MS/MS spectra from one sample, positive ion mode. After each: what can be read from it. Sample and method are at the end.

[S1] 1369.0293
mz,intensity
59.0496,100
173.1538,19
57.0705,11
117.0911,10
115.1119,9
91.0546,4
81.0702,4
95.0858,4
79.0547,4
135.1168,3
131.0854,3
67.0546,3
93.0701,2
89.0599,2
By mass alone: 173.1538 C10H21O2+, 117.0911 C6H13O2+, 115.1119 C7H15O+, 59.0496 C3H7O+, 57.0705 C4H9+. No confident formula. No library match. Retention 9.5 min.

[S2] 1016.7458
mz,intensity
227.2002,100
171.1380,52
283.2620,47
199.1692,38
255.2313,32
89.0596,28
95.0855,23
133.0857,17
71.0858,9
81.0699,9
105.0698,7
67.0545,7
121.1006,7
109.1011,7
By mass alone: 121.1006 C9H13+, 109.1011 C8H13+, 105.0698 C8H9+, 95.0855 C7H11+, 89.0596 C4H9O2+, 81.0699 C6H9+, 71.0858 C5H11+, 67.0545 C5H7+. Possible markers: 89.0596 (polyethylene glycol unit). No confident formula. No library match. Retention 9.2 min.

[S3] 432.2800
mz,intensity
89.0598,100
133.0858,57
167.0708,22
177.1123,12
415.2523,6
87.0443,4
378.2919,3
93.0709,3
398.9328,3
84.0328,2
[M+NH4]+ of C18H38O10, probably Nonaethylene glycol, OCCOCCOCCOCCOCCOCCOCCOCCOCCO. Likely class: Organooxygen compounds. Estimated probability 0.86. Retention 9.5 min.
Peaks: 415.2523 C18H39O10+ (NH3 lost); 177.1123 C8H17O4+ from *CCOCCOCCOCCO; 167.0708 C9H11O3+; 89.0598 C4H9O2+ from *CCOCCO
Candidates for C18H38O10 [M+NH4]+, with the chance of each: Nonaethylene glycol, OCCOCCOCCOCCOCCOCCOCCOCCOCCO: 0.86; other: 0.14

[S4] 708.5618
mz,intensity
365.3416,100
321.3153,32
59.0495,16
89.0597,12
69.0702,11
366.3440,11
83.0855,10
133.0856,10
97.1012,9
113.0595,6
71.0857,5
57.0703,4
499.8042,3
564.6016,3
Best ion formula, uncertain: C38H78NO10+. This scan alone may not settle the call. Estimated probability 0.72. Retention 9.2 min.
Peaks: 365.3416 C24H45O2+; 321.3153 C22H41O+; 113.0595 C6H9O2+; 97.1012 C7H13+; 83.0855 C6H11+; 71.0857 C5H11+; 69.0702 C5H9+; 59.0495 C3H7O+; 57.0703 C4H9+
Candidates for C38H74O10 [M+NH4]+, with the chance of each: CCCCCCCCCCCC(=O)OCCOCCOCCOCCOCCOCCOCCOC(=O)CCCCCCCCCCC: 0.42; other: 0.58

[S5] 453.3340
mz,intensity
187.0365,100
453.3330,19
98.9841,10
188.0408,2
Best ion formula, uncertain: C28H46NaO3+. Estimated probability 0.58. Retention 9.4 min.
Peaks: 453.3330 C28H46NaO3+ (precursor); 187.0365 C9H8NaO3+
Candidates for C28H46O3 [M+Na]+, with the chance of each: Cc1c(O)cc2c(c1C=O)OC(C)(CCCC(C)CCCC(C)CCCC(C)C)CC2: 0.11; Cc1cc(O)c(C=O)c2c1OC(C)(CCCC(C)CCCC(C)CCCC(C)C)CC2: 0.10; CC(=O)c1c(O)ccc2c1OC(C)(CCCC(C)CCCC(C)CCCC(C)C)CC2: 0.06; CC(=O)c1cc2c(cc1O)OC(C)(CCCC(C)CCCC(C)CCCC(C)C)CC2: 0.04; other: 0.69

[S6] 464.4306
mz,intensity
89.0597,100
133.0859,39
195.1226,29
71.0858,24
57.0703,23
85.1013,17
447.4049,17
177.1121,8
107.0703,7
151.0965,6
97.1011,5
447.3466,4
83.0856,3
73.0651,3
Tentatively 2-[2-[2-(2-octadecoxyethoxy)ethoxy]ethoxy]ethanol, CCCCCCCCCCCCCCCCCCOCCOCCOCCOCCO or a related isomer (C26H54O5, [M+NH4]+). Estimated probability 0.68. Retention 9.0 min.
Peaks: 447.4049 C26H55O5+ (NH3 lost); 195.1226 C8H19O5+; 151.0965 C6H15O4+; 107.0703 C4H11O3+; 97.1011 C7H13+; 85.1013 C6H13+; 71.0858 C5H11+; 57.0703 C4H9+
Candidates for C26H54O5 [M+NH4]+, with the chance of each: 2-[2-[2-(2-octadecoxyethoxy)ethoxy]ethoxy]ethanol, CCCCCCCCCCCCCCCCCCOCCOCCOCCOCCO: 0.68; other: 0.32

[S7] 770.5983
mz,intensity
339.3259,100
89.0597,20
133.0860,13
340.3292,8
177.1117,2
Ion C40H84NO12+, likely [M+NH4]+ of C40H80O12; structure open. Estimated probability 0.85. Retention 9.0 min.
Peaks: 339.3259 C22H43O2+; 89.0597 C4H9O2+
Candidates for C40H80O12 [M+NH4]+, with the chance of each: CCCCCCCCCCCCCCCCCCCC(=O)OCCOCCOCCOCCOCCOCCOCCOCCOCCOCCO (in silico): 0.14; CCCCCCCCC=CCCCCCCCCOCCOCCOCCOCCOCCOCCOCCOCCOCCOCCOCCO (in silico): 0.03; other: 0.83

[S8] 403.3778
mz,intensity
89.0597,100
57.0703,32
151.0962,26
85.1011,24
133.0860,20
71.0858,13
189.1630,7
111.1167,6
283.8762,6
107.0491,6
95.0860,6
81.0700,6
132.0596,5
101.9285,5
[M+H]+ of C24H50O4; probably 2-[2-(2-octadecoxyethoxy)ethoxy]ethanol, CCCCCCCCCCCCCCCCCCOCCOCCOCCO or a near isomer. Estimated probability 0.70. Retention 9.0 min.
Peaks: 189.1630 C14H21+; 151.0962 C6H15O4+; 111.1167 C8H15+; 95.0860 C7H11+; 85.1011 C6H13+; 81.0700 C6H9+; 71.0858 C5H11+; 57.0703 C4H9+
Candidates for C24H50O4 [M+H]+, with the chance of each: 2-[2-(2-octadecoxyethoxy)ethoxy]ethanol, CCCCCCCCCCCCCCCCCCOCCOCCOCCO: 0.70; other: 0.30

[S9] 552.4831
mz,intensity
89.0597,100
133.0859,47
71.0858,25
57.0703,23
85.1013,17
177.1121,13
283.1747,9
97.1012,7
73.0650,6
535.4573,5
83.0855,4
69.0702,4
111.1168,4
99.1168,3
Tentatively CCCCCCCCCCCCCCCCCCOCCOCCOCCOCCOCCOCCO or a related isomer (C30H62O7, [M+NH4]+). Estimated probability 0.67. Retention 8.9 min.
Peaks: 535.4573 C30H63O7+ (NH3 lost); 283.1747 C12H27O7+; 97.1012 C7H13+; 85.1013 C6H13+; 83.0855 C6H11+; 73.0650 C4H9O+; 71.0858 C5H11+; 57.0703 C4H9+
Candidates for C30H62O7 [M+NH4]+, with the chance of each: CCCCCCCCCCCCCCCCCCOCCOCCOCCOCCOCCOCCO: 0.67; other: 0.33

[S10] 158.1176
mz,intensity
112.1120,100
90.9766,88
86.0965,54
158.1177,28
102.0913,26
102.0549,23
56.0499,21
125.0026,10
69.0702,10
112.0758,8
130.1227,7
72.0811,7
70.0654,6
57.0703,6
Ion C8H16NO2+, likely [M+H]+ of C8H15NO2; structure open. Likely class: Carboxylic acids and derivatives. Estimated probability 0.89. Retention 9.1 min.
Peaks: 158.1177 C8H16NO2+ (precursor); 130.1227 C7H16NO+ (CO lost); 112.1120 C7H14N+ (CH2O2 lost); 112.0758 C6H10NO+ (C2H6O lost); 102.0913 C5H12NO+ (C3H4O lost); 102.0549 C4H8NO2+ (C4H8 lost); 86.0965 C5H12N+ (C3H4O2 lost); 72.0811 C4H10N+ (C4H6O2 lost); 70.0654 C4H8N+ (C4H8O2 lost); 69.0702 C5H9+ (C3H7NO2 lost); 57.0703 C4H9+; 56.0499 C3H6N+
Candidates for C8H15NO2 [M+H]+, with the chance of each: 2-(ethenylamino)-4-methylpentanoic acid, C=CNC(CC(C)C)C(=O)O: 0.07; 2-methyl-4-(2-methylpropyl)-1,3-oxazolidin-5-one, CC(C)CC1NC(C)OC1=O: 0.07; other: 0.86

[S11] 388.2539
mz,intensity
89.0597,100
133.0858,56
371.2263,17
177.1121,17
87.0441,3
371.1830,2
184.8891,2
[M+NH4]+ of C16H34O9, probably Octaethylene glycol, OCCOCCOCCOCCOCCOCCOCCOCCO. Estimated probability 0.90. Retention 9.4 min.
Peaks: 371.2263 C16H35O9+ (NH3 lost); 177.1121 C8H17O4+ from *CCOCCOCCOCCO; 89.0597 C4H9O2+ from *CCOCCO
Candidates for C16H34O9 [M+NH4]+, with the chance of each: Octaethylene glycol, OCCOCCOCCOCCOCCOCCOCCOCCO: 0.90; other: 0.10

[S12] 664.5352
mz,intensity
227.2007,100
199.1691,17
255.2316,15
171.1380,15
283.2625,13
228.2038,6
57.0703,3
Tentatively CCCCCCCCCCCCCCCC(=O)OCCOCCOCCOCCOCCOCCOC(=O)CCCCCCC or a related isomer (C36H70O9, [M+NH4]+). Likely class: Fatty Acyls. Estimated probability 0.52. Retention 9.4 min.
Peaks: 283.2625 C18H35O2+; 255.2316 C16H31O2+; 227.2007 C14H27O2+; 199.1691 C12H23O2+; 171.1380 C10H19O2+
Candidates for C36H70O9 [M+NH4]+, with the chance of each: CCCCCCCCCCCCCCCC(=O)OCCOCCOCCOCCOCCOCCOC(=O)CCCCCCC: 0.29; CCCCCCCCCCCC(=O)OCCOCCOCCOCCOCCOCCOC(=O)CCCCCCCCCCC: 0.28; CCCCCCCCCCCCCC(=O)OCCOCCOCCOCCOCCOCCOC(=O)CCCCCCCCC (in silico): 0.04; other: 0.39

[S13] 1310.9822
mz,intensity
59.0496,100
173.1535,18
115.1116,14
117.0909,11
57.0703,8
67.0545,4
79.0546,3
By mass alone: 59.0496 C3H7O+, 57.0703 C4H9+. No confident formula. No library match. Retention 9.3 min.

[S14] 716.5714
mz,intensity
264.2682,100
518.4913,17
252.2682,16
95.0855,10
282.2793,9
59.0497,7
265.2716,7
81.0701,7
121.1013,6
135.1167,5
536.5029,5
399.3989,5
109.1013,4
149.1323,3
By mass alone: 135.1167 C10H15+, 121.1013 C9H13+, 95.0855 C7H11+, 81.0701 C6H9+, 59.0497 C3H7O+. No confident formula. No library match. Retention 9.3 min.

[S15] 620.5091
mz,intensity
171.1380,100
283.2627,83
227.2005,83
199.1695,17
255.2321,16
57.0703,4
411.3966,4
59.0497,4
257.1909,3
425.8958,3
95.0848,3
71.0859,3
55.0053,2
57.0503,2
Tentatively CCCCCCCCCCCCCCCC(=O)OCCOCCOCCOCCOCCOC(=O)CCCCCCC or a related isomer (C34H66O8, [M+NH4]+). Likely class: Fatty Acyls. Estimated probability 0.52. Retention 9.5 min.
Peaks: 283.2627 C18H35O2+; 255.2321 C16H31O2+; 227.2005 C14H27O2+; 199.1695 C12H23O2+; 171.1380 C10H19O2+; 57.0703 C4H9+
Candidates for C34H66O8 [M+NH4]+, with the chance of each: CCCCCCCCCCCC(=O)OCCOCCOCCOCCOCCOC(=O)CCCCCCCCCCC: 0.30; CCCCCCCCCCCCCCCC(=O)OCCOCCOCCOCCOCCOC(=O)CCCCCCC: 0.30; CCCCCCCCCCCCCCCC(=O)OCCOCCOCCOCCOCCOC(=O)C(CC)CCCC: 0.04; other: 0.36

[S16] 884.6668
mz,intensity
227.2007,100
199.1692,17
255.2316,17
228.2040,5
Ion C46H94NO14+, likely [M+NH4]+ of C46H90O14; structure open. Estimated probability 0.95. Retention 9.2 min.
Peaks: 255.2316 C16H31O2+; 227.2007 C14H27O2+; 199.1692 C12H23O2+
Candidates for C46H90O14 [M+NH4]+, with the chance of each: CCCCCCCCCCCC(=O)OCCOCCOCCOCCOCCOCCOCCOCCOCCOCCOCCOC(=O)CCCCCCCCCCC: 0.30; CCCCCCCCCCCCCC(=O)OCCOCCOCCOCCOCCOCCOCCOCCOCCOCCOCCOC(=O)CCCCCCCCC (in silico): 0.08; other: 0.62

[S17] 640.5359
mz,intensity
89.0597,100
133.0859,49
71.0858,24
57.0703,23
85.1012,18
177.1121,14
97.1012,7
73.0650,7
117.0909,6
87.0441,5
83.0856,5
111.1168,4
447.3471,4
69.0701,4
Tentatively CCCCCCCCCCCCCCCCCCOCCOCCOCCOCCOCCOCCOCCOCCO or a related isomer (C34H70O9, [M+NH4]+). Estimated probability 0.62. Retention 8.9 min.
Peaks: 117.0909 C6H13O2+; 97.1012 C7H13+; 87.0441 C4H7O2+; 85.1012 C6H13+; 83.0856 C6H11+; 73.0650 C4H9O+; 71.0858 C5H11+; 57.0703 C4H9+
Candidates for C34H70O9 [M+NH4]+, with the chance of each: CCCCCCCCCCCCCCCCCCOCCOCCOCCOCCOCCOCCOCCOCCO: 0.62; other: 0.38

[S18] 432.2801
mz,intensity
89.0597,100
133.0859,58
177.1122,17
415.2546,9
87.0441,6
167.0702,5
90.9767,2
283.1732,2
[M+NH4]+ of C18H38O10, probably Nonaethylene glycol, OCCOCCOCCOCCOCCOCCOCCOCCOCCO. Estimated probability 0.87. Retention 9.0 min.
Peaks: 415.2546 C18H39O10+ (NH3 lost); 177.1122 C8H17O4+ from *CCOCCOCCOCCO; 167.0702 C9H11O3+; 89.0597 C4H9O2+ from *CCOCCO; 87.0441 C4H7O2+
Candidates for C18H38O10 [M+NH4]+, with the chance of each: Nonaethylene glycol, OCCOCCOCCOCCOCCOCCOCCOCCOCCO: 0.87; other: 0.13

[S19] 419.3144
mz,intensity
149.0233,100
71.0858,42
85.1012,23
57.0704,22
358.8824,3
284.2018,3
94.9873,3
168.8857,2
Formula candidates: C26H43O4+ (80% of fragment height). Assuming C26H43O4+: fragments: 149.0233 C8H5O3+, 85.1012 C6H13+, 71.0858 C5H11+, 57.0704 C4H9+. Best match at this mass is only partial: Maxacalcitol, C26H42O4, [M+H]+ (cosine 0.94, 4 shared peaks). Retention 9.2 min.

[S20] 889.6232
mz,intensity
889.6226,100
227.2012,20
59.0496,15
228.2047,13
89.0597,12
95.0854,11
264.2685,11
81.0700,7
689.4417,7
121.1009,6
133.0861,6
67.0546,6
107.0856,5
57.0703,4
Tentatively CCCCCCCCCCCC(=O)OCCOCCOCCOCCOCCOCCOCCOCCOCCOCCOCCOC(=O)CCCCCCCCCCC or a related isomer (C46H90O14, [M+Na]+). This scan alone may not settle the call. Estimated probability 0.50. Retention 9.2 min.
Peaks: 889.6226 C46H90NaO14+ (precursor); 689.4417 C34H66NaO12+; 227.2012 C14H27O2+; 121.1009 C9H13+; 107.0856 C8H11+; 95.0854 C7H11+; 89.0597 C4H9O2+; 81.0700 C6H9+; 67.0546 C5H7+; 59.0496 C3H7O+; 57.0703 C4H9+
Candidates for C46H90O14 [M+Na]+, with the chance of each: CCCCCCCCCCCC(=O)OCCOCCOCCOCCOCCOCCOCCOCCOCCOCCOCCOC(=O)CCCCCCCCCCC: 0.50; other: 0.50

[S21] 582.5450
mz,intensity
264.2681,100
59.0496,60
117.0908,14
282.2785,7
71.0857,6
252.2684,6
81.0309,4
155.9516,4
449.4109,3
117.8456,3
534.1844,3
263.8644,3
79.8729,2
The ion is C36H72NO4+. Likely class: Fatty Acyls. This scan alone may not settle the call. Estimated probability 0.96. Retention 9.3 min.
Peaks: 282.2785 C18H36NO+; 264.2681 C18H34N+; 252.2684 C17H34N+; 117.0908 C6H13O2+; 71.0857 C5H11+; 59.0496 C3H7O+

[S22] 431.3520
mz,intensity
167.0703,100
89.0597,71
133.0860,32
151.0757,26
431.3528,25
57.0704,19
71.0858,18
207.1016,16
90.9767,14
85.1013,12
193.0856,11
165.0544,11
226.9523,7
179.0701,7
Best ion formula, uncertain: C28H47O3+. Estimated probability 0.73. Retention 9.4 min.
Peaks: 431.3528 C28H47O3+ (precursor); 207.1016 C12H15O3+; 193.0856 C11H13O3+; 179.0701 C10H11O3+; 167.0703 C9H11O3+; 165.0544 C9H9O3+; 151.0757 C9H11O2+; 85.1013 C6H13+; 71.0858 C5H11+; 57.0704 C4H9+
Candidates for C28H46O3 [M+H]+, with the chance of each: CC(=CCC1=C(O)C(C)=C(C)C(=O)C1=O)CCCC(C)CCCC(C)CCCC(C)C: 0.14; CC1=C(C)C2=C(CCC(C)(CCCC(C)CCCC(C)CCCC(C)C)O2)C(=O)C1=O: 0.10; COC1=C(CC=C(C)CCCC(C)CCCC(C)CCCC(C)C)C(=O)C(C)=CC1=O: 0.06; other: 0.70

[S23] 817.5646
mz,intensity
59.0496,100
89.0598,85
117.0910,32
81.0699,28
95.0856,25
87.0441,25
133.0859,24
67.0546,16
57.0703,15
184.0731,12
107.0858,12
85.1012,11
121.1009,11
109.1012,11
Tentatively CCCCCCCCCCCC(=O)OCCOCCOCCOCCOCCOCCOCCOCCOCCOCCOC(=O)CCCCCCCCC or a related isomer (C42H82O13, [M+Na]+). This scan alone may not settle the call. Estimated probability 0.59. Retention 9.0 min.
Peaks: 184.0731 C9H12O4+•; 121.1009 C9H13+; 117.0910 C6H13O2+; 109.1012 C8H13+; 107.0858 C8H11+; 95.0856 C7H11+; 89.0598 C4H9O2+; 87.0441 C4H7O2+; 85.1012 C6H13+; 81.0699 C6H9+; 67.0546 C5H7+; 59.0496 C3H7O+; 57.0703 C4H9+
Candidates for C42H82O13 [M+Na]+, with the chance of each: CCCCCCCCCCCC(=O)OCCOCCOCCOCCOCCOCCOCCOCCOCCOCCOC(=O)CCCCCCCCC: 0.59; other: 0.41

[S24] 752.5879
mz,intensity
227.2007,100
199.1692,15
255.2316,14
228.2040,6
Tentatively CCCCCCCCCCCC(=O)OCCOCCOCCOCCOCCOCCOCCOCCOC(=O)CCCCCCCCCCC or a related isomer (C40H78O11, [M+NH4]+). Estimated probability 0.52. Retention 9.4 min.
Peaks: 255.2316 C16H31O2+; 227.2007 C14H27O2+; 199.1692 C12H23O2+
Candidates for C40H78O11 [M+NH4]+, with the chance of each: CCCCCCCCCCCC(=O)OCCOCCOCCOCCOCCOCCOCCOCCOC(=O)CCCCCCCCCCC: 0.52; CCCCCCCCCCCCCC(=O)OCCOCCOCCOCCOCCOCCOCCOCCOC(=O)CCCCCCCCC (in silico): 0.06; other: 0.42

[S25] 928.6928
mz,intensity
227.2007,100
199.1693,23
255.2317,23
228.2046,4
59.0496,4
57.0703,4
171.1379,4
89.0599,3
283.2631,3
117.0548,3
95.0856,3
Tentatively CCCCCCCCCCCC(=O)OCCOCCOCCOCCOCCOCCOCCOCCOCCOCCOCCOCCOC(=O)CCCCCCCCCCC or a related isomer (C48H94O15, [M+NH4]+). Likely class: Glycerolipids. Estimated probability 0.54. Retention 9.2 min.
Peaks: 255.2317 C16H31O2+; 227.2007 C14H27O2+; 199.1693 C12H23O2+
Candidates for C48H94O15 [M+NH4]+, with the chance of each: CCCCCCCCCCCC(=O)OCCOCCOCCOCCOCCOCCOCCOCCOCCOCCOCCOCCOC(=O)CCCCCCCCCCC: 0.54; CCCCCCCCCCCCCC(=O)OCCOCCOCCOCCOCCOCCOCCOCCOCCOCCOCCOCCOC(=O)CCCCCCCCC (in silico): 0.05; other: 0.41

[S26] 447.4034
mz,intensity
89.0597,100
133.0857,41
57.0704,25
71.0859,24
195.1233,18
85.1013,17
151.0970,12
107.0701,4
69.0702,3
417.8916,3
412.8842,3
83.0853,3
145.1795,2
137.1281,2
Tentatively 2-[2-[2-(2-octadecoxyethoxy)ethoxy]ethoxy]ethanol, CCCCCCCCCCCCCCCCCCOCCOCCOCCOCCO or a related isomer (C26H54O5, [M+H]+). Likely class: Organooxygen compounds. Estimated probability 0.53. Retention 9.0 min.
Peaks: 195.1233 C8H19O5+; 151.0970 C6H15O4+; 85.1013 C6H13+; 71.0859 C5H11+; 57.0704 C4H9+
Candidates for C26H54O5 [M+H]+, with the chance of each: 2-[2-[2-(2-octadecoxyethoxy)ethoxy]ethoxy]ethanol, CCCCCCCCCCCCCCCCCCOCCOCCOCCOCCO: 0.53; other: 0.47

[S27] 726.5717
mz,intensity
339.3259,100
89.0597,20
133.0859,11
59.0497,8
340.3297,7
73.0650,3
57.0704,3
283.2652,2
Ion C38H80NO11+, likely [M+NH4]+ of C38H76O11; structure open. Estimated probability 0.74. Retention 9.1 min.
Peaks: 339.3259 C22H43O2+; 59.0497 C3H7O+
Candidates for C38H76O11 [M+NH4]+, with the chance of each: CCCCCCCCC=CCCCCCCCCOCCOCCOCCOCCOCCOCCOCCOCCOCCOCCO: 0.23; CCCCCCCCCCCCCCCCCCCC(=O)OCCOCCOCCOCCOCCOCCOCCOCCOCCO (in silico): 0.11; other: 0.66

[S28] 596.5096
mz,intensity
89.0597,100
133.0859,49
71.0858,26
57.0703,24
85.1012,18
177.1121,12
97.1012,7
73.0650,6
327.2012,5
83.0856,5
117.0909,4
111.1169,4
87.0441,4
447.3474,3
Tentatively CCCCCCCCCCCCCCCCCCOCCOCCOCCOCCOCCOCCOCCO or a related isomer (C32H66O8, [M+NH4]+). Estimated probability 0.51. Retention 8.9 min.
Peaks: 327.2012 C14H31O8+; 117.0909 C6H13O2+; 111.1169 C8H15+; 97.1012 C7H13+; 85.1012 C6H13+; 83.0856 C6H11+; 73.0650 C4H9O+; 71.0858 C5H11+; 57.0703 C4H9+
Candidates for C32H66O8 [M+NH4]+, with the chance of each: CCCCCCCCCCCCCCCCCCOCCOCCOCCOCCOCCOCCOCCO: 0.51; other: 0.49

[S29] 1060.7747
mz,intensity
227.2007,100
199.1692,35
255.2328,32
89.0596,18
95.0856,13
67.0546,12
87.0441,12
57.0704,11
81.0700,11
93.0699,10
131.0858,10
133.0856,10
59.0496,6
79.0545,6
Ion C54H110NO18+, likely [M+NH4]+ of C54H106O18; structure open. This scan alone may not settle the call. Estimated probability 0.70. Retention 9.1 min.
Peaks: 255.2328 C16H31O2+; 227.2007 C14H27O2+; 199.1692 C12H23O2+; 131.0858 C10H11+; 95.0856 C7H11+; 93.0699 C7H9+; 89.0596 C4H9O2+; 87.0441 C4H7O2+; 81.0700 C6H9+; 79.0545 C6H7+; 67.0546 C5H7+; 59.0496 C3H7O+; 57.0704 C4H9+
Candidates for C54H106O18 [M+NH4]+, with the chance of each: CCCCCCCCCCCC(=O)OCCOCCOCCOCCOCCOCCOCCOCCOCCOCCOCCOCCOCCOCCOCCOC(=O)CCCCCCCCCCC (in silico): 0.08; CCCCCCCCCCCCCC(=O)OCCOCCOCCOCCOCCOCCOCCOCCOCCOCCOCCOCCOCCOCCOCCOC(=O)CCCCCCCCC (in silico): 0.03; other: 0.89

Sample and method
Species: Homo sapiens
MS platform: Q Exactive
Study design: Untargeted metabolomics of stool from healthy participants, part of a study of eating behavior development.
Run details: method: C18 RP-UHPLC, Q Exactive, positive mode; material: stool; clinical group: healthy; extract: ethanol-water (9:1)
Data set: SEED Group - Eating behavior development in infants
Keywords: Metabolomics
Repository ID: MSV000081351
